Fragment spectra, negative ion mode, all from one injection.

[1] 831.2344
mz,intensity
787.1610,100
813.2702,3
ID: Tentative composition C39H43O20-. This scan alone may not settle the call. Much of the strong signal is not assigned to this ion. Eluted at 3446 s. Collision energy 35.

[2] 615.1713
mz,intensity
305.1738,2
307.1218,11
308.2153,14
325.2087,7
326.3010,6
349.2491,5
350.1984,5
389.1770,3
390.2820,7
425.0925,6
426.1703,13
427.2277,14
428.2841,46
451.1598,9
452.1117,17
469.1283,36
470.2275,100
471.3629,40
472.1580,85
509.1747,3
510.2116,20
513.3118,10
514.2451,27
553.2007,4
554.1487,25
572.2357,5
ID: Tentative composition C30H31O14-. Much of the strong signal is not assigned to this ion. Eluted at 3409 s. Collision energy 35.

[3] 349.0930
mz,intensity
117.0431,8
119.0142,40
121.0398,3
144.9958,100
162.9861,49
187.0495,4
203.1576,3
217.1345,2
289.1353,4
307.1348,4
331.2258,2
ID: Candidate ion formulas, none certain: C18H21O3S2- (score 0.41, explains 52%). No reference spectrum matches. Eluted at 3431 s. Collision energy 35.

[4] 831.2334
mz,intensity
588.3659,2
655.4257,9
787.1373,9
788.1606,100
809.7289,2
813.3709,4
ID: Tentative composition C39H43O20-. This scan alone may not settle the call. Much of the strong signal is not assigned to this ion. Eluted at 3452 s. Collision energy 35.

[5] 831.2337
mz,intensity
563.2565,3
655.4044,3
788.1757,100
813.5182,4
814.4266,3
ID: Tentative composition C39H43O20-. This scan alone may not settle the call. Eluted at 3457 s. Collision energy 35.

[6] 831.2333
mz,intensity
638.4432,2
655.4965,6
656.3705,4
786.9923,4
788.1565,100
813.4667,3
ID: Tentative composition C39H43O20-. This scan alone may not settle the call. Much of the strong signal is not assigned to this ion. Eluted at 3455 s. Collision energy 35.

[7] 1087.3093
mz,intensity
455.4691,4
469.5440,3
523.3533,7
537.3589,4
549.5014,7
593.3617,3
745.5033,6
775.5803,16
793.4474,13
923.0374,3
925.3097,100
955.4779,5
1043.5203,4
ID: Tentative composition C54H55O24-. Eluted at 3392 s. Collision energy 35.

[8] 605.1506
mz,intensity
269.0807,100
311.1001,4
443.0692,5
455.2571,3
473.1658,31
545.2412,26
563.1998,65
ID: Tentative composition C28H29O15-. This scan alone may not settle the call. Much of the strong signal is not assigned to this ion. Eluted at 3465 s. Collision energy 35.

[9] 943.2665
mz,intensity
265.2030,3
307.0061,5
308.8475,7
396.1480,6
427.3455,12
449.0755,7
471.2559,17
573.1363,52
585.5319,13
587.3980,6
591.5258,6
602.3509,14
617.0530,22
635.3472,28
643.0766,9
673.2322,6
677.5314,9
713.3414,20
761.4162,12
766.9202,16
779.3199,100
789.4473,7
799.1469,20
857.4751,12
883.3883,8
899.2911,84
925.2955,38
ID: Tentative composition C48H47O20-. This scan alone may not settle the call. Much of the strong signal is not assigned to this ion. Eluted at 3371 s. Collision energy 35.

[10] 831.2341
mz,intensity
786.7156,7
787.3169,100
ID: Tentative composition C39H43O20-. This scan alone may not settle the call. Much of the strong signal is not assigned to this ion. Eluted at 3449 s. Collision energy 35.

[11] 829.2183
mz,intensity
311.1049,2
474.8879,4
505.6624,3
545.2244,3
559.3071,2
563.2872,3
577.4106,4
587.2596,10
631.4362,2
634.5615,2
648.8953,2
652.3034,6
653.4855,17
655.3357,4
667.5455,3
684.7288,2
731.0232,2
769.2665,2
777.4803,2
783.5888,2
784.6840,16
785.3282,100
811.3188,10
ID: Tentative composition C39H41O20-. Much of the strong signal is not assigned to this ion. Eluted at 3385 s. Collision energy 35.

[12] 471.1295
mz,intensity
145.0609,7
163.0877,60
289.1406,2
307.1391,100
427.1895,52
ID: The ion is C24H23O10-. This scan alone may not settle the call. Much of the strong signal is not assigned to this ion. Eluted at 3366 s. Collision energy 35.

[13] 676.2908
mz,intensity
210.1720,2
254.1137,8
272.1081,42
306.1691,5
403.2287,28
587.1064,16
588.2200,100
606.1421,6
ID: Formula: undetermined. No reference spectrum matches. Eluted at 3395 s. Collision energy 35.

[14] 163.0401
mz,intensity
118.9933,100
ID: Tentative composition C9H7O3-. Much of the strong signal is not assigned to this ion. The spectrum may be mixed. Eluted at 3367 s. Collision energy 35.

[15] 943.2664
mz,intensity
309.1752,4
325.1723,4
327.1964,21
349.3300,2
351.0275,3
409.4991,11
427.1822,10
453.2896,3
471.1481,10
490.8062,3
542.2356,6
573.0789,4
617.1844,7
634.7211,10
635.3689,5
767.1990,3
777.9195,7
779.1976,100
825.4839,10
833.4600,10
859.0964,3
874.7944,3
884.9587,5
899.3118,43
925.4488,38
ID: Tentative composition C48H47O20-. Eluted at 3373 s. Collision energy 35.
Assigned peaks: 327.1964 C21H27O3- | 427.1822 C17H31O12- | 617.1844 C37H29O9- | 779.1976 C42H35O15-

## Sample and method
Listed for the study as a whole: Petroselinum crispum, blank sample
Instrument: LTQ-FT (Thermo Fisher Scientific)
Sample metadata: treatment: greenhouse grown; cultivar: Paramount; organism: Petroselinum crispum; tissue: shoot
Project: LC-MS analysis of parsley
